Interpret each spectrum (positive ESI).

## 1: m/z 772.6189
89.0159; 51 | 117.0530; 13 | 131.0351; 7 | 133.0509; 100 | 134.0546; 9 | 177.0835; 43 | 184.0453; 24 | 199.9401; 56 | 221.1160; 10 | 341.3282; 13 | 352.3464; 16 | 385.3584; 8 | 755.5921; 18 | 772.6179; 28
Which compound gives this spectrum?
Losses from the precursor: NH3 to 755.5921. Small ions: 133.0509 C6H5N4+. Formula: undetermined. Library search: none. Retention time: 4.5 min.

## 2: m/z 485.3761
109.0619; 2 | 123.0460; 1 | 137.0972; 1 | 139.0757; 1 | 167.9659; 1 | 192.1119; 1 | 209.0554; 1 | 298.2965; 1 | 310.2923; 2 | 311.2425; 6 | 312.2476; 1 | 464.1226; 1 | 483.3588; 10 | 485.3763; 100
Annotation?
Small ions: 139.0757 C8H11O2+. Formula: undetermined. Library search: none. Retention time: 4.3 min.

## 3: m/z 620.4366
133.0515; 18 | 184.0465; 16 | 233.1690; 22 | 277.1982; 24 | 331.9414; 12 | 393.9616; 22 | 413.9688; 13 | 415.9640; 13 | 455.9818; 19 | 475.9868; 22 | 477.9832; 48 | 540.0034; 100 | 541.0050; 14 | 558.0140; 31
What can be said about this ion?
Ion formula probably C32H62NO10+. This spectrum alone may not be enough to confirm it. Some main peaks are unassigned, so the spectrum may be mixed. Retention time: 3.5 min.

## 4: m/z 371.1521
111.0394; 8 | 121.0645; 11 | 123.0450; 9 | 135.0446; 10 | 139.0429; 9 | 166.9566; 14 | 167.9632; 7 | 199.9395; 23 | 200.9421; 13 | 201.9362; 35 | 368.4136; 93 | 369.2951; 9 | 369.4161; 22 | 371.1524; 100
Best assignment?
Small ions: 121.0645 C8H9O+. Formula: undetermined. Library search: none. Retention time: 5.0 min.

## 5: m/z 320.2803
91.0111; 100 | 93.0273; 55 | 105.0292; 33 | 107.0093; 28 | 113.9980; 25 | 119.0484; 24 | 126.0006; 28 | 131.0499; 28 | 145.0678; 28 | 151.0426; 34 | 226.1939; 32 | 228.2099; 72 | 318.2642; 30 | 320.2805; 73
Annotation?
Formula: undetermined. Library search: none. Retention time: 2.8 min.

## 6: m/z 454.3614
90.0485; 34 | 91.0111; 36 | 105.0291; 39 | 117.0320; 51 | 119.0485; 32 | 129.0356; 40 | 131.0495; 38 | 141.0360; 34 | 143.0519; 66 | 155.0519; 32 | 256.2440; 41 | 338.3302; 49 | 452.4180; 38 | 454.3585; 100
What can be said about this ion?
Formula: undetermined. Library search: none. Retention time: 4.4 min.

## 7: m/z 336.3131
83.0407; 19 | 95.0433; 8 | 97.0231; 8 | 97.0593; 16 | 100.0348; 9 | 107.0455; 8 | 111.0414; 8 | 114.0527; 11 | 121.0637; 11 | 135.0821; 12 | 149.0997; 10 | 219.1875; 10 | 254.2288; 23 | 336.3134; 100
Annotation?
Formula: undetermined. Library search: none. Retention time: 4.1 min.

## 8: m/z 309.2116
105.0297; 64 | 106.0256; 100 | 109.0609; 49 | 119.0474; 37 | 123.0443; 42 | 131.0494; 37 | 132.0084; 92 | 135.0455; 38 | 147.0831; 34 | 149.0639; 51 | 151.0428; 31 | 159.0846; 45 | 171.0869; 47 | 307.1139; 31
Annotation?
Formula: undetermined. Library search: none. Retention time: 2.7 min.

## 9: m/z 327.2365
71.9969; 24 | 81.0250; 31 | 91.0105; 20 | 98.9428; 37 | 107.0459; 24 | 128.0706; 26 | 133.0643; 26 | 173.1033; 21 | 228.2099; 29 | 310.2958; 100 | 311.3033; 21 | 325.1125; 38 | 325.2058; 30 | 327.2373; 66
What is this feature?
Formula: undetermined. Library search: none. Retention time: 3.6 min.

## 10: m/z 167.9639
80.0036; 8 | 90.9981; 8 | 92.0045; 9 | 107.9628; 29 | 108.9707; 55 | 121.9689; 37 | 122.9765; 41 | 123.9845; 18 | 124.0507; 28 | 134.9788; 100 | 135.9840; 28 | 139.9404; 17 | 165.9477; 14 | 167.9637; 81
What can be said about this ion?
Reads as inorganic or metal-containing ion. Retention time: 4.7 min.

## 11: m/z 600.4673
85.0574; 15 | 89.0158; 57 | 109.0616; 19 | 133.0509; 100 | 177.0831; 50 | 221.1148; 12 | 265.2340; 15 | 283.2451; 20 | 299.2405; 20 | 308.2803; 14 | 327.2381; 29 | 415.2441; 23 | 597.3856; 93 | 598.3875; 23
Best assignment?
Small ions: 133.0509 C6H5N4+. Formula: undetermined. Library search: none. Retention time: 3.6 min.

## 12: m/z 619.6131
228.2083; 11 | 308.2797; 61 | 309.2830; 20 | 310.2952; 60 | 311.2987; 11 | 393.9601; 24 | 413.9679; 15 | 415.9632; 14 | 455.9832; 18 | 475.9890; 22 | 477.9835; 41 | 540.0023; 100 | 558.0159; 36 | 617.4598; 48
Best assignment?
Reads as inorganic or metal-containing ion. A better scan would help confirm this. Retention time: 4.1 min.

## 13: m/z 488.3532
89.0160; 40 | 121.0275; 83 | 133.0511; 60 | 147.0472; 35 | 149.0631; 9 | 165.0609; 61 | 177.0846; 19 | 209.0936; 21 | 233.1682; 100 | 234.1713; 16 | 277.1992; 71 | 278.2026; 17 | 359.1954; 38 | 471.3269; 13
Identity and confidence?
Losses from the precursor: NH3 to 471.3269. Small ions: 133.0511 C6H5N4+. Tentative formulas, best first: C25H50N3O4S+ (53% of fragment height). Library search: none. Retention time: 3.5 min.

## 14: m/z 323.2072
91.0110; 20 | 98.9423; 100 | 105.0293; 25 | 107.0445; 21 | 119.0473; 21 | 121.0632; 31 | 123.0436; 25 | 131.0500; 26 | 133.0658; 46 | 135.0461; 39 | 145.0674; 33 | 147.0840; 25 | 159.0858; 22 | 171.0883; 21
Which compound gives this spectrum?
Small ions: 123.0436 C7H7O2+. Formula: undetermined. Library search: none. Retention time: 3.1 min.

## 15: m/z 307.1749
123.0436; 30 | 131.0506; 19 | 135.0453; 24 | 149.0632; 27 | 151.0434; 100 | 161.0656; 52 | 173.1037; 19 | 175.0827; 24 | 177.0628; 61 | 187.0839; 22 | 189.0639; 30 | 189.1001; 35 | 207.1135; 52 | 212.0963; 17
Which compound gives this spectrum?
Small ions: 173.1037 C6H13N4O2+. Formula: undetermined. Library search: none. Retention time: 2.9 min.

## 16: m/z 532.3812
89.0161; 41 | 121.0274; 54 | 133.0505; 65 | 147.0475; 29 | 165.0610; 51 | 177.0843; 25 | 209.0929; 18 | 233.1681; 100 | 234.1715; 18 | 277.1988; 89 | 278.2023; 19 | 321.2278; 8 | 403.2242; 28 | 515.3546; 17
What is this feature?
Losses from the precursor: NH3 to 515.3546. Small ions: 133.0505 C6H5N4+. Formula: undetermined. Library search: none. Retention time: 3.5 min.

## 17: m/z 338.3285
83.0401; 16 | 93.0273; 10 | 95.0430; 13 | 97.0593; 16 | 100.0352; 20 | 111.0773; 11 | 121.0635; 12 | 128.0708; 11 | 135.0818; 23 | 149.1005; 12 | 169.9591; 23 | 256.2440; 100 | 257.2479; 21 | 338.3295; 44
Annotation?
Small ions: 128.0708 C6H10NO2+. Formula: undetermined. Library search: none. Retention time: 4.4 min.

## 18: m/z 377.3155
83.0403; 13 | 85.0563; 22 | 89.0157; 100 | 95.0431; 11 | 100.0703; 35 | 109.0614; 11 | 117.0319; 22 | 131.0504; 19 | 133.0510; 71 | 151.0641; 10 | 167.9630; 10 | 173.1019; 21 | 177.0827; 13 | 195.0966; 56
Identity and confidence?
Small ions: 133.0510 C6H5N4+. Formula: undetermined. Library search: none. Retention time: 3.8 min.

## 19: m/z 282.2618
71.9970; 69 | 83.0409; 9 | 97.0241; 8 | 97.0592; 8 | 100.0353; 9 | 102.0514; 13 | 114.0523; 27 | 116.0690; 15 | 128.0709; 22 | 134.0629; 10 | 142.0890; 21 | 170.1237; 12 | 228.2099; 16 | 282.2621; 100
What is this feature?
Formula: undetermined. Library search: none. Retention time: 4.0 min.

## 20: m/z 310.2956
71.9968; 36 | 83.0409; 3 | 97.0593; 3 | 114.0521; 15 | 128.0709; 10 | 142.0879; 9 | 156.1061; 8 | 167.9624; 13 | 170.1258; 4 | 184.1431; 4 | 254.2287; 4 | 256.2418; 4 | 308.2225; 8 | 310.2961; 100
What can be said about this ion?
Formula: undetermined. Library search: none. Retention time: 4.3 min.

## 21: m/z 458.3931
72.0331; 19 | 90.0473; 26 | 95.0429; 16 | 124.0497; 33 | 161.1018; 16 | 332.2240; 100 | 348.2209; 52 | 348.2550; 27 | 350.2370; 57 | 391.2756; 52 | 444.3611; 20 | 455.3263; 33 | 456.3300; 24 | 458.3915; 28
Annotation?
Formula: undetermined. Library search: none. Retention time: 4.8 min.

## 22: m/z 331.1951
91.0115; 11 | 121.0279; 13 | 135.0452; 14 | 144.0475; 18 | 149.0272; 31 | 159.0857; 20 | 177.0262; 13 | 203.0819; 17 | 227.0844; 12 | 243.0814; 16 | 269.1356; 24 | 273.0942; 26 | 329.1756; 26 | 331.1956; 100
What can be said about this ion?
Small ions: 121.0279 C7H5O2+. Formula: undetermined. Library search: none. Retention time: 2.7 min.

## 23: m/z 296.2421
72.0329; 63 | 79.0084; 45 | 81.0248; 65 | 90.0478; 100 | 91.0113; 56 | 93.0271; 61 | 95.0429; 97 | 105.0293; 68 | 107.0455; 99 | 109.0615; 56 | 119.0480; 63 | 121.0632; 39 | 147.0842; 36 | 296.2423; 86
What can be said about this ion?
Formula: undetermined. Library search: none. Retention time: 3.5 min.

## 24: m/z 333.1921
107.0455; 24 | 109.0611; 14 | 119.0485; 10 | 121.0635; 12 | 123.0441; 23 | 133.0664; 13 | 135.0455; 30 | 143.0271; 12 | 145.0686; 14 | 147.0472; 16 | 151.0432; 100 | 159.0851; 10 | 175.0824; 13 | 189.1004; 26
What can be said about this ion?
Small ions: 123.0441 C7H7O2+. Formula: undetermined. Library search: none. Retention time: 2.8 min.

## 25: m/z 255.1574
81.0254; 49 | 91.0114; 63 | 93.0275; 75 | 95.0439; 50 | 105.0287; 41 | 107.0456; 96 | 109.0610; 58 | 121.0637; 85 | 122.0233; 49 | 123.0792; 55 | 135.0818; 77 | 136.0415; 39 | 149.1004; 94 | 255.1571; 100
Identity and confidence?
Formula: undetermined. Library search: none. Retention time: 3.3 min.

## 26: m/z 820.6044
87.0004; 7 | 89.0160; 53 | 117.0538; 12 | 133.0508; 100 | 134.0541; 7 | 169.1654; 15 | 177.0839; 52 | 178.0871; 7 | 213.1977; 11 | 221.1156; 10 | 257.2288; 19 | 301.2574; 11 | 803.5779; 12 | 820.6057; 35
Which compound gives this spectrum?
Losses from the precursor: NH3 to 803.5779. Small ions: 133.0508 C6H5N4+. Formula: undetermined. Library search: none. Retention time: 3.7 min.

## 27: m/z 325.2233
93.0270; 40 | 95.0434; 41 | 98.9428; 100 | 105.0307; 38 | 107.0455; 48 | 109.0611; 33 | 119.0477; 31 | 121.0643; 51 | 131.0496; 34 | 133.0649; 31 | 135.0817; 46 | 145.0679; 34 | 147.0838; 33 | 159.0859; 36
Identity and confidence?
Small ions: 121.0643 C8H9O+. Formula: undetermined. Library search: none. Retention time: 3.2 min.

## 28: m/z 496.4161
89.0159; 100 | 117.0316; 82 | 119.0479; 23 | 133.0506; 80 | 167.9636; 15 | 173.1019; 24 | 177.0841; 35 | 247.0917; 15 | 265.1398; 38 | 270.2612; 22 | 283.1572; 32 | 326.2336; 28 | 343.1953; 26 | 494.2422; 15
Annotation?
Small ions: 133.0506 C6H5N4+. Formula: undetermined. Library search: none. Retention time: 4.0 min.

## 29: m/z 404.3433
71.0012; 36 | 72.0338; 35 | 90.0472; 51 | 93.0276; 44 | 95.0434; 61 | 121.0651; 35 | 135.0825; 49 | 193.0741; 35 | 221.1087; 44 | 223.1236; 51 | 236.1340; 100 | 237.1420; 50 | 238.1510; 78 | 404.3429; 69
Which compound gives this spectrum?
Small ions: 121.0651 C8H9O+. Formula: undetermined. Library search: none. Retention time: 4.4 min.

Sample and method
Species: Pseudo-nitzschia multistriata
MS platform: impact HD
Material: culture supernatant (exometabolome)
Extract: methanol; C18 solid phase extraction
Title: Pseudo-nitzschia multistriata
Accession: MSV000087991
